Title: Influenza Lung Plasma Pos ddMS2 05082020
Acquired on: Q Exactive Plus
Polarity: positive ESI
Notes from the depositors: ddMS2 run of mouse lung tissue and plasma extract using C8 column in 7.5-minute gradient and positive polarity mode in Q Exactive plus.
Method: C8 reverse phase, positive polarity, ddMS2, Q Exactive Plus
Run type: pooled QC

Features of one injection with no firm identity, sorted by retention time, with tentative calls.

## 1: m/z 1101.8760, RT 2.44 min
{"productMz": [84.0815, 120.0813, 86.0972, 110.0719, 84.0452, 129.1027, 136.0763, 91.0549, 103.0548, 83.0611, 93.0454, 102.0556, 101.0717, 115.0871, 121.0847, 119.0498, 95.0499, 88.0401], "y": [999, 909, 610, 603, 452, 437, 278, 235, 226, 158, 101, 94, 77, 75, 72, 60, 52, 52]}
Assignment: Low-mass fragments fit 136.0763 C8H10NO+, 129.1027 C6H13N2O+, 120.0813 C8H10N+, 115.0871 C5H11N2O+, 110.0719 C5H8N3+, 103.0548 C8H7+, 102.0556 C4H8NO2+, 101.0717 C4H9N2O+, 95.0499 C6H7O+, 93.0454 C5H5N2+, 91.0549 C7H7+, 88.0401 C3H6NO2+, 86.0972 C5H12N+, 84.0815 C5H10N+, 84.0452 C4H6NO+, 83.0611 C4H7N2+. Commonly read as 136.0763 (tyrosine immonium), 120.0813 (phenylalanine immonium), 110.0719 (histidine immonium), though other structures fit.

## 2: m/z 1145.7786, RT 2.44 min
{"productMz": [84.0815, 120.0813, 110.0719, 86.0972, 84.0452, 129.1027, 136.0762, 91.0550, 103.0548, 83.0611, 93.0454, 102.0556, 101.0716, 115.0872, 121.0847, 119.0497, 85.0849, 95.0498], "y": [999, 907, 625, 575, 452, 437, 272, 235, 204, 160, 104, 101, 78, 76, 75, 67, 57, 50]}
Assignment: Low-mass fragments fit 136.0762 C8H10NO+, 129.1027 C6H13N2O+, 120.0813 C8H10N+, 115.0872 C5H11N2O+, 110.0719 C5H8N3+, 103.0548 C8H7+, 102.0556 C4H8NO2+, 101.0716 C4H9N2O+, 95.0498 C6H7O+, 93.0454 C5H5N2+, 91.0550 C7H7+, 86.0972 C5H12N+, 84.0815 C5H10N+, 84.0452 C4H6NO+, 83.0611 C4H7N2+. Commonly read as 136.0762 (tyrosine immonium), 120.0813 (phenylalanine immonium), 110.0719 (histidine immonium), though other structures fit.

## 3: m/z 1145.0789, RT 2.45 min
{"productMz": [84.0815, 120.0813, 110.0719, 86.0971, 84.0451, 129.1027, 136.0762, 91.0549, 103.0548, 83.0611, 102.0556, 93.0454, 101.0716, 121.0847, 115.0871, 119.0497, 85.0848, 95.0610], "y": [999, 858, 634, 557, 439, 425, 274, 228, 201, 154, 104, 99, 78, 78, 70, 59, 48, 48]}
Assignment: Low-mass fragments fit 120.0813 C8H10N+, 115.0871 C5H11N2O+, 110.0719 C5H8N3+, 103.0548 C8H7+, 102.0556 C4H8NO2+, 101.0716 C4H9N2O+, 93.0454 C5H5N2+, 91.0549 C7H7+, 86.0971 C5H12N+, 84.0815 C5H10N+, 84.0451 C4H6NO+, 83.0611 C4H7N2+. Commonly read as 120.0813 (phenylalanine immonium), 110.0719 (histidine immonium), 91.0549 (benzyl or tropylium), though other structures fit.

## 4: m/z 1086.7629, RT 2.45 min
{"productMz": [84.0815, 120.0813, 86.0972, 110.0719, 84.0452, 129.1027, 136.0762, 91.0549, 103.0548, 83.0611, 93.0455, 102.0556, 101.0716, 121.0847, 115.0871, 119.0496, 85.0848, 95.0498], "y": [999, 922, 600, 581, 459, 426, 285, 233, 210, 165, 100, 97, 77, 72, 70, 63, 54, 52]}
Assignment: Low-mass fragments fit 136.0762 C8H10NO+, 120.0813 C8H10N+, 115.0871 C5H11N2O+, 110.0719 C5H8N3+, 103.0548 C8H7+, 102.0556 C4H8NO2+, 101.0716 C4H9N2O+, 95.0498 C6H7O+, 93.0455 C5H5N2+, 91.0549 C7H7+, 86.0972 C5H12N+, 84.0815 C5H10N+, 84.0452 C4H6NO+, 83.0611 C4H7N2+. Commonly read as 136.0762 (tyrosine immonium), 120.0813 (phenylalanine immonium), 110.0719 (histidine immonium), though other structures fit.

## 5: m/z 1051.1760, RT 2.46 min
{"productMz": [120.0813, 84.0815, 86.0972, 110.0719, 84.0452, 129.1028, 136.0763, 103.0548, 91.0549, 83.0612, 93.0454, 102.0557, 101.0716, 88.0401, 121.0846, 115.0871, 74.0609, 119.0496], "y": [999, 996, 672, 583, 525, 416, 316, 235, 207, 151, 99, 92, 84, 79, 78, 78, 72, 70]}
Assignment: Low-mass fragments fit 136.0763 C8H10NO+, 129.1028 C6H13N2O+, 120.0813 C8H10N+, 115.0871 C5H11N2O+, 110.0719 C5H8N3+, 103.0548 C8H7+, 102.0557 C4H8NO2+, 101.0716 C4H9N2O+, 93.0454 C5H5N2+, 91.0549 C7H7+, 88.0401 C3H6NO2+, 86.0972 C5H12N+, 84.0815 C5H10N+, 84.0452 C4H6NO+, 83.0612 C4H7N2+, 74.0609 C3H8NO+. Commonly read as 136.0763 (tyrosine immonium), 120.0813 (phenylalanine immonium), 110.0719 (histidine immonium), though other structures fit.

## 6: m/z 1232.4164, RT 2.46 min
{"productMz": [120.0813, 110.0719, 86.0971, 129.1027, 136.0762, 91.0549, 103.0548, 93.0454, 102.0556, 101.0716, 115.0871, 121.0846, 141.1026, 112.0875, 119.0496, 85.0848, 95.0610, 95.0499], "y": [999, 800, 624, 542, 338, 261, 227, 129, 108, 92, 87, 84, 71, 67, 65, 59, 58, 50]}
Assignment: Low-mass fragments fit 120.0813 C8H10N+, 115.0871 C5H11N2O+, 112.0875 C5H10N3+, 110.0719 C5H8N3+, 103.0548 C8H7+, 102.0556 C4H8NO2+, 101.0716 C4H9N2O+, 95.0610 C5H7N2+, 95.0499 C6H7O+, 93.0454 C5H5N2+, 91.0549 C7H7+, 86.0971 C5H12N+. Commonly read as 120.0813 (phenylalanine immonium), 110.0719 (histidine immonium), 91.0549 (benzyl or tropylium), though other structures fit.

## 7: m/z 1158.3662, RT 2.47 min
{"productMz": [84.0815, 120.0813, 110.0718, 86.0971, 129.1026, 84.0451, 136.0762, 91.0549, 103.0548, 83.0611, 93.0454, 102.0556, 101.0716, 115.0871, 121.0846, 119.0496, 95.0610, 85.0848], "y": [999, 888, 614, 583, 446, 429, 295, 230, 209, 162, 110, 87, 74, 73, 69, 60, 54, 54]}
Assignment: Low-mass fragments fit 120.0813 C8H10N+, 115.0871 C5H11N2O+, 110.0718 C5H8N3+, 103.0548 C8H7+, 102.0556 C4H8NO2+, 101.0716 C4H9N2O+, 95.0610 C5H7N2+, 93.0454 C5H5N2+, 91.0549 C7H7+, 86.0971 C5H12N+, 84.0815 C5H10N+, 84.0451 C4H6NO+, 83.0611 C4H7N2+. Commonly read as 120.0813 (phenylalanine immonium), 110.0718 (histidine immonium), 91.0549 (benzyl or tropylium), though other structures fit.

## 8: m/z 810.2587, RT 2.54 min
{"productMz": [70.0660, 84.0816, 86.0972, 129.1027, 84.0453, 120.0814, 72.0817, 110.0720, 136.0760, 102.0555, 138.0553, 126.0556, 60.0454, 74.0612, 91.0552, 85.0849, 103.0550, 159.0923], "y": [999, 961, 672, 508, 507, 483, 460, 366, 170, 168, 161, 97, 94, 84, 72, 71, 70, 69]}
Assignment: Low-mass fragments fit 159.0923 C10H11N2+, 129.1027 C6H13N2O+, 126.0556 C6H8NO2+, 120.0814 C8H10N+, 110.0720 C5H8N3+, 103.0550 C8H7+, 102.0555 C4H8NO2+, 91.0552 C7H7+, 86.0972 C5H12N+, 84.0816 C5H10N+, 84.0453 C4H6NO+, 72.0817 C4H10N+, 70.0660 C4H8N+, 60.0454 C2H6NO+. Commonly read as 120.0814 (phenylalanine immonium), 110.0720 (histidine immonium), 84.0816 (lysine or pipecolate immonium), though other structures fit.

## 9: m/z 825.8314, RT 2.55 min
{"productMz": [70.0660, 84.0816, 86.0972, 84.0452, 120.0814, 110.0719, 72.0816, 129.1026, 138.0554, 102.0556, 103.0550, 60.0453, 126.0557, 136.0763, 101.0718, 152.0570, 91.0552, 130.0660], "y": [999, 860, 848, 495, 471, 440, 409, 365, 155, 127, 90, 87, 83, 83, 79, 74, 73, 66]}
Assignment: Low-mass fragments fit 136.0763 C8H10NO+, 130.0660 C9H8N+, 126.0557 C6H8NO2+, 120.0814 C8H10N+, 110.0719 C5H8N3+, 103.0550 C8H7+, 102.0556 C4H8NO2+, 101.0718 C4H9N2O+, 91.0552 C7H7+, 86.0972 C5H12N+, 84.0816 C5H10N+, 84.0452 C4H6NO+, 72.0816 C4H10N+, 70.0660 C4H8N+, 60.0453 C2H6NO+. Commonly read as 120.0814 (phenylalanine immonium), 110.0719 (histidine immonium), 86.0972 (leucine or isoleucine immonium), though other structures fit.

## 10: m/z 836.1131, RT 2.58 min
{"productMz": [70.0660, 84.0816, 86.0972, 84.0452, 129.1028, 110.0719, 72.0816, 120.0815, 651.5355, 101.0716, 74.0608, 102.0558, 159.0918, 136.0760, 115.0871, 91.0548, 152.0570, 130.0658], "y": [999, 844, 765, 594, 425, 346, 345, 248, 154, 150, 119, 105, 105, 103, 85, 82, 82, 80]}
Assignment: Low-mass fragments fit 130.0658 C9H8N+, 129.1028 C6H13N2O+, 120.0815 C8H10N+, 115.0871 C5H11N2O+, 110.0719 C5H8N3+, 102.0558 C4H8NO2+, 101.0716 C4H9N2O+, 91.0548 C7H7+, 86.0972 C5H12N+, 84.0816 C5H10N+, 84.0452 C4H6NO+, 74.0608 C3H8NO+, 72.0816 C4H10N+, 70.0660 C4H8N+. Commonly read as 120.0815 (phenylalanine immonium), 110.0719 (histidine immonium), 84.0816 (lysine or pipecolate immonium), though other structures fit.

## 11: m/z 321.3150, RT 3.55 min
{"productMz": [321.3157, 69.0707, 83.0863, 95.0862, 81.0707, 55.0552, 97.1019, 67.0551, 109.1018, 57.0708, 303.3050, 111.1174, 93.0705, 135.1174, 121.1017, 71.0863, 107.0862, 79.0551], "y": [999, 416, 342, 292, 262, 251, 246, 178, 173, 167, 166, 105, 87, 86, 75, 73, 69, 68], "ion": ["precursor", "C5H9+", "C6H11+", "C7H11+", "C6H9+", "C4H7+", "C7H13+", "C5H7+", "C8H13+", "C4H9+", "", "C8H15+", "C7H9+", "C10H15+", "C9H13+", "C5H11+", "C8H11+", "C6H7+"]}
Assignment: C22H41O+; most likely C22H42O2 as [M+H-H2O]+. No structure assigned. Likely class: Fatty Acyls. Estimated probability 0.86.

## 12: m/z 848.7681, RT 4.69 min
{"productMz": [575.5038, 95.0862, 81.0706, 67.0551, 69.0707, 549.4873, 551.5051, 577.5197, 83.0863, 71.0864, 109.1018, 184.0743, 105.0707, 93.0706, 79.0551, 86.0971, 85.1020, 121.1017], "y": [999, 767, 694, 630, 444, 378, 360, 341, 317, 307, 279, 231, 212, 211, 189, 179, 175, 133], "ion": ["", "C7H11+", "C6H9+", "C5H7+", "C5H9+", "", "C35H67O4+", "", "C6H11+", "C5H11+", "C8H13+", "C9H12O4+•", "C8H9+", "C7H9+", "C6H7+", "", "C6H13+", "C9H13+"]}
Assignment: Ion formula C53H102NO6+; adduct and structure open. Estimated probability 1.00.

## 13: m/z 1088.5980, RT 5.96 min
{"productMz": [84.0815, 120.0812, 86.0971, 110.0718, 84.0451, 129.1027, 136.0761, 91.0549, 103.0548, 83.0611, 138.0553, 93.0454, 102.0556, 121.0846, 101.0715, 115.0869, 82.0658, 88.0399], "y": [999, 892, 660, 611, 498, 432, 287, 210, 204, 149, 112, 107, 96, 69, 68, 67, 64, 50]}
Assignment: Low-mass fragments fit 129.1027 C6H13N2O+, 120.0812 C8H10N+, 115.0869 C5H11N2O+, 110.0718 C5H8N3+, 103.0548 C8H7+, 102.0556 C4H8NO2+, 101.0715 C4H9N2O+, 93.0454 C5H5N2+, 91.0549 C7H7+, 86.0971 C5H12N+, 84.0815 C5H10N+, 84.0451 C4H6NO+, 83.0611 C4H7N2+, 82.0658 C5H8N+. Commonly read as 120.0812 (phenylalanine immonium), 110.0718 (histidine immonium), 91.0549 (benzyl or tropylium), though other structures fit.
